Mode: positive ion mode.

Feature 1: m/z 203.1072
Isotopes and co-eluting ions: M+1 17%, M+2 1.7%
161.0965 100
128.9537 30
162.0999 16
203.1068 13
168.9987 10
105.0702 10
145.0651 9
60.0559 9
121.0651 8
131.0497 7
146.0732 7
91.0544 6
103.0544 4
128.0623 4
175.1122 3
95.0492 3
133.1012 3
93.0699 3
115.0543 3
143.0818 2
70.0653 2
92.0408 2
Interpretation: Ion formula probably C13H15O2+. (p = 0.86). Observed at 27.1 min. CE 53.
Peaks: 91.0544 C7H7+ | 103.0544 C8H7+ | 105.0702 C8H9+ (C5H6O2 lost) | 121.0651 C8H9O+ (C5H6O lost) | 131.0497 C9H7O+ (C4H8O lost) | 145.0651 C10H9O+ (C3H6O lost) | 161.0965 C11H13O+ (C2H2O lost) | 203.1068 C13H15O2+ (precursor)
Chance of each structure for C13H14O2 [M+H]+: CC(=O)c1ccc2c(c1)C=CC(C)(C)O2 (10%) | octadecanoyl-[ACP], C=C(C)C1Cc2cc(C(C)=O)ccc2O1 (9%) | not listed (81%)

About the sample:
Species named by the depositors: Mus musculus
Mass spectrometer: Thermo Q Exactive Orbitrap
Preparation in this study: Stool homogenized in 50% acetonitrile, extracted with cold methanol containing labelled internal standards; 10 uL injected on HILIC (ZIC-pHILIC) LC-MS, Q Exactive Orbitrap, full scan with polarity switching, 85-1275 m/z; IDEOM processing.
This injection: chromatography: HILIC; Merck SeQuant ZIC-pHILIC (150 x 2.1mm,5um); material: Feces
Data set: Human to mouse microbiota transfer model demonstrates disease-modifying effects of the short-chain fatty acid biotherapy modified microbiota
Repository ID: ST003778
